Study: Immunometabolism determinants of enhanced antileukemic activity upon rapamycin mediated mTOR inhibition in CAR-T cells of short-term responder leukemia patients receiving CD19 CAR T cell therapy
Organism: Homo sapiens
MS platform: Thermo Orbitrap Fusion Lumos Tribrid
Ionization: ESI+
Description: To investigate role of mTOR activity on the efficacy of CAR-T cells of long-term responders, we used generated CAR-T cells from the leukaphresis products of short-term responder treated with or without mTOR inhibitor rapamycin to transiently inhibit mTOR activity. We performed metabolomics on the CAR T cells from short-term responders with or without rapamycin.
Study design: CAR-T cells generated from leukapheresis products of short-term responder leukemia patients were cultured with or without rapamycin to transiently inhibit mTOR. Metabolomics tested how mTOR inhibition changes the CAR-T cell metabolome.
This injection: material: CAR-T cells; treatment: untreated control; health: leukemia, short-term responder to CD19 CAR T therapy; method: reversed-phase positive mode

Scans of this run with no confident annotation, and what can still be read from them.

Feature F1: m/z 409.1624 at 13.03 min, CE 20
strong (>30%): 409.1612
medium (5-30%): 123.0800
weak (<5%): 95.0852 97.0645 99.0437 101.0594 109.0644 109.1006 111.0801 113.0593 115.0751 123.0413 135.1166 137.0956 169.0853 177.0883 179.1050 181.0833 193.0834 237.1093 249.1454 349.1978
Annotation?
Ion formula probably C22H26NaO6+. (p = 0.53).
Annotated peaks: m/z 95.0852 C7H11+; m/z 97.0645 C6H9O+; m/z 99.0437 C5H7O2+; m/z 101.0594 C5H9O2+; m/z 109.0644 C7H9O+; m/z 109.1006 C8H13+; m/z 111.0801 C7H11O+; m/z 113.0593 C6H9O2+; m/z 115.0751 C6H11O2+; m/z 123.0413 C5H8NaO2+; m/z 123.0800 C8H11O+; m/z 135.1166 C10H15+; m/z 137.0956 C9H13O+; m/z 169.0853 C9H13O3+; m/z 177.0883 C9H14NaO2+; m/z 181.0833 C8H14NaO3+; m/z 193.0834 C9H14NaO3+; m/z 237.1093 C11H18NaO4+; m/z 409.1612 C22H26NaO6+ precursor

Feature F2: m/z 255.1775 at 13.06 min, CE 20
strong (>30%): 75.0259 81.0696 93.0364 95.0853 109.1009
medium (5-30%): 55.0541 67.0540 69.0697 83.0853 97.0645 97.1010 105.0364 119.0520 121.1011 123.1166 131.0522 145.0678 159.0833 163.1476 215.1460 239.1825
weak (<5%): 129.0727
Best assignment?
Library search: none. Tentative formulas, best first: C15H27OS+, score 0.89. Assuming C15H27OS+: main product ions: 215.1460 C12H23OS+, 163.1476 C12H19+, 159.0833 C8H15OS+, 145.0678 C7H13OS+, 131.0522 C6H11OS+, 129.0727 C7H13S+, 123.1166 C9H15+, 121.1011 C9H13+, 119.0520 C5H11OS+, 109.1009 C8H13+, 105.0364 C4H9OS+, 97.1010 C7H13+, 97.0645 C6H9O+, 95.0853 C7H11+, 93.0364 C3H9OS+, 83.0853 C6H11+, 81.0696 C6H9+, 75.0259 C3H7S+, 69.0697 C5H9+, 67.0540 C5H7+, 55.0541 C4H7+.

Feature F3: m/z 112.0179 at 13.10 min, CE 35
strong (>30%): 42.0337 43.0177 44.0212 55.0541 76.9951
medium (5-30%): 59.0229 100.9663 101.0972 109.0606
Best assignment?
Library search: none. Formula: undetermined.

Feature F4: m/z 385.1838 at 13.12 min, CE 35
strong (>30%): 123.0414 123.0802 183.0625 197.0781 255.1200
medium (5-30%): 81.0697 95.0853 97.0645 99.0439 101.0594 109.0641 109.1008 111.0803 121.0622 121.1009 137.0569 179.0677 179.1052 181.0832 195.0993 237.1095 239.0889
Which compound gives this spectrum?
Ion C17H30NaO8+, likely [M+Na]+ of C17H30O8; structure open. This scan alone may not settle the call. (p = 0.73).
Annotated peaks: m/z 81.0697 C6H9+; m/z 95.0853 C7H11+; m/z 97.0645 C6H9O+; m/z 99.0439 C5H7O2+; m/z 101.0594 C5H9O2+; m/z 109.0641 C7H9O+; m/z 109.1008 C8H13+; m/z 111.0803 C7H11O+; m/z 121.0622 C6H10NaO+; m/z 121.1009 C9H13+; m/z 123.0414 C5H8NaO2+; m/z 123.0802 C8H11O+; m/z 137.0569 C6H10NaO2+; m/z 179.0677 C8H12NaO3+; m/z 181.0832 C8H14NaO3+; m/z 183.0625 C7H12NaO4+; m/z 195.0993 C9H16NaO3+; m/z 197.0781 C8H14NaO4+; m/z 237.1095 C11H18NaO4+; m/z 239.0889 C10H16NaO5+; m/z 255.1200 C11H20NaO5+

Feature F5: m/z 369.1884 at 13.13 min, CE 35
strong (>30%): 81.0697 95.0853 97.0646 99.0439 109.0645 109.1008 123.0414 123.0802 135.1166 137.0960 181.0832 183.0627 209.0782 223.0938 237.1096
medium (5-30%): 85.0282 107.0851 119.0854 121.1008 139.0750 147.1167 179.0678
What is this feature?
Ion C17H30NaO7+, likely [M+Na]+ of C17H30O7; structure open. (p = 0.76).
Annotated peaks: m/z 81.0697 C6H9+; m/z 85.0282 C4H5O2+; m/z 95.0853 C7H11+; m/z 97.0646 C6H9O+; m/z 99.0439 C5H7O2+; m/z 107.0851 C8H11+; m/z 109.0645 C7H9O+; m/z 109.1008 C8H13+; m/z 119.0854 C9H11+; m/z 121.1008 C9H13+; m/z 123.0414 C5H8NaO2+; m/z 123.0802 C8H11O+; m/z 135.1166 C10H15+; m/z 137.0960 C9H13O+; m/z 139.0750 C8H11O2+; m/z 147.1167 C11H15+; m/z 179.0678 C8H12NaO3+; m/z 181.0832 C8H14NaO3+; m/z 183.0627 C7H12NaO4+; m/z 209.0782 C9H14NaO4+; m/z 223.0938 C10H16NaO4+; m/z 237.1096 C11H18NaO4+

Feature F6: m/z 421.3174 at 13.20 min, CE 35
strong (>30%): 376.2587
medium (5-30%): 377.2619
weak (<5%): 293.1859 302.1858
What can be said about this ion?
Ion formula probably C23H41N4O3+. This scan alone may not settle the call. (p = 0.81).
Annotated peaks: m/z 376.2587 C21H34N3O3+ (C2H7N lost)

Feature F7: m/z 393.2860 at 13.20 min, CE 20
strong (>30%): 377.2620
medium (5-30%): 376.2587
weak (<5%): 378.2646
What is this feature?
Ion formula probably C21H37N4O3+. This ion alone may not settle the call. Much of the strong signal is not assigned to this ion.

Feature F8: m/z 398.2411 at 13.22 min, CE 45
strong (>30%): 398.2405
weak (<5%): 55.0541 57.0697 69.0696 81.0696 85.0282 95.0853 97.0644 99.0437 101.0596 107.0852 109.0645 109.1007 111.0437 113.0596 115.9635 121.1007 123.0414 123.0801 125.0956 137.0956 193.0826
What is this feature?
Ion C21H33N3NaO3+, likely [M+Na]+ of C21H33N3O3; structure open. This ion alone may not settle the call. (p = 0.84).
Annotated peaks: m/z 55.0541 C4H7+; m/z 57.0697 C4H9+; m/z 69.0696 C5H9+; m/z 81.0696 C6H9+; m/z 85.0282 C4H5O2+; m/z 95.0853 C7H11+; m/z 97.0644 C6H9O+; m/z 99.0437 C5H7O2+; m/z 101.0596 C5H9O2+; m/z 107.0852 C8H11+; m/z 109.0645 C7H9O+; m/z 109.1007 C8H13+; m/z 111.0437 C6H7O2+; m/z 113.0596 C6H9O2+; m/z 121.1007 C9H13+; m/z 123.0414 C5H8NaO2+; m/z 123.0801 C8H11O+; m/z 125.0956 C8H13O+; m/z 137.0956 C9H13O+; m/z 193.0826 C9H14NaO3+; m/z 398.2405 C21H33N3NaO3+ precursor

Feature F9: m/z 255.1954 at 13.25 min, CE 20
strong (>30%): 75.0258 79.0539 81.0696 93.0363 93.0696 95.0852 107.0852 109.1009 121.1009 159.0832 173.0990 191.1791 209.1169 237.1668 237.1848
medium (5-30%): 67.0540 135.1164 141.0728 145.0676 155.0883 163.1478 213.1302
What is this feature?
Ion formula probably C15H27O3+. (p = 0.78) The spectrum may be mixed.
Annotated peaks: m/z 67.0540 C5H7+; m/z 79.0539 C6H7+; m/z 81.0696 C6H9+; m/z 93.0696 C7H9+; m/z 95.0852 C7H11+; m/z 107.0852 C8H11+; m/z 109.1009 C8H13+; m/z 121.1009 C9H13+; m/z 135.1164 C10H15+; m/z 163.1478 C12H19+ (C3H8O3 lost); m/z 191.1791 C14H23+ (CH2O2 + H2O lost); m/z 237.1848 C15H25O2+ (H2O lost)

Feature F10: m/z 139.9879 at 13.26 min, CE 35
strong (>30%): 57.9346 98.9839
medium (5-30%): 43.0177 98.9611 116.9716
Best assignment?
Reads as inorganic or metal-containing ion. This scan alone may not settle the call. (p = 0.78)

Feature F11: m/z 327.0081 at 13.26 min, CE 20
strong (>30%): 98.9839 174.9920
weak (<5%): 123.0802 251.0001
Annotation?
Ion formula probably C9H19Cl3O4P+. (p = 0.80).
Ranked candidates for C9H18Cl3O4P [M+H]+: Tris(2-chloropropyl) phosphate, CC(Cl)COP(=O)(OCC(C)Cl)OCC(C)Cl 0.19; Tris(1-chloro-2-propyl)phosphate, CC(CCl)OP(=O)(OC(C)CCl)OC(C)CCl 0.17; bis(1-chloropropan-2-yl) 2-chloropropyl phosphate, CC(Cl)COP(=O)(OC(C)CCl)OC(C)CCl 0.06; 1-chloropropan-2-yl bis(2-chloropropyl) phosphate, CC(Cl)COP(=O)(OCC(C)Cl)OC(C)CCl 0.04; Tris(3-chloropropyl) phosphate, O=P(OCCCCl)(OCCCCl)OCCCCl 0.04; not listed 0.50

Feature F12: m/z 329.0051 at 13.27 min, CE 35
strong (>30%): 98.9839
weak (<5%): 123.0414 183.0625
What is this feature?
Ion formula probably C9H19Cl3O4P+. What was isolated is the M+2 isotope of that ion. (p = 0.78) The spectrum may be mixed.

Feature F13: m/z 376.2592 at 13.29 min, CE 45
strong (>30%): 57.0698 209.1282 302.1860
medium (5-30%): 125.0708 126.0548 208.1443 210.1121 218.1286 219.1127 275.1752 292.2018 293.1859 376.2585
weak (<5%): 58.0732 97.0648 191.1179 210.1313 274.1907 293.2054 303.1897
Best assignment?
[M+H]+ of C21H33N3O3, probably CC(C)(C)C(=O)Nc1cc(NC(=O)C(C)(C)C)cc(NC(=O)C(C)(C)C)c1. (p = 0.74).
Ranked candidates for C21H33N3O3 [M+H]+: CC(C)(C)C(=O)Nc1cc(NC(=O)C(C)(C)C)cc(NC(=O)C(C)(C)C)c1 0.74; not listed 0.26
Annotated peaks: m/z 57.0698 C4H9+; m/z 125.0708 C6H9N2O+; m/z 126.0548 C6H8NO2+; m/z 208.1443 C11H18N3O+; m/z 209.1282 C11H17N2O2+; m/z 210.1121 C11H16NO3+; m/z 218.1286 C12H16N3O+; m/z 219.1127 C12H15N2O2+; m/z 275.1752 C16H23N2O2+; m/z 292.2018 C16H26N3O2+ (C5H8O lost); m/z 293.1859 C16H25N2O3+ (C5H9N lost); m/z 302.1860 C17H24N3O2+ (C4H10O lost); m/z 376.2585 C21H34N3O3+ precursor

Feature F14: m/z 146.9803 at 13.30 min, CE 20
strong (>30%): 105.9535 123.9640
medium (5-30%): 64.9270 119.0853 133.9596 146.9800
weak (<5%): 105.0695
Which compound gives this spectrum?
Reads as inorganic or metal-containing ion. (p = 0.80)

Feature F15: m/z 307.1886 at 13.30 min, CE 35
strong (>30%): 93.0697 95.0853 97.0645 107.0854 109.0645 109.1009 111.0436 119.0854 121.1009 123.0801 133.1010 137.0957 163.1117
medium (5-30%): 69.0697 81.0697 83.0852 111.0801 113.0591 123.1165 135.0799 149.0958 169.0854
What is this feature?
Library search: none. Tentative formulas, best first: C16H28NaO4+, score 0.14. Small ions: 163.1117 C11H15O+, 149.0958 C10H13O+, 137.0957 C9H13O+, 135.0799 C9H11O+, 133.1010 C10H13+, 123.1165 C9H15+, 123.0801 C8H11O+, 121.1009 C9H13+, 119.0854 C9H11+, 113.0591 C6H9O2+, 111.0801 C7H11O+, 111.0436 C6H7O2+, 109.1009 C8H13+, 109.0645 C7H9O+, 107.0854 C8H11+, 97.0645 C6H9O+, 95.0853 C7H11+, 93.0697 C7H9+, 83.0852 C6H11+, 81.0697 C6H9+, 69.0697 C5H9+.
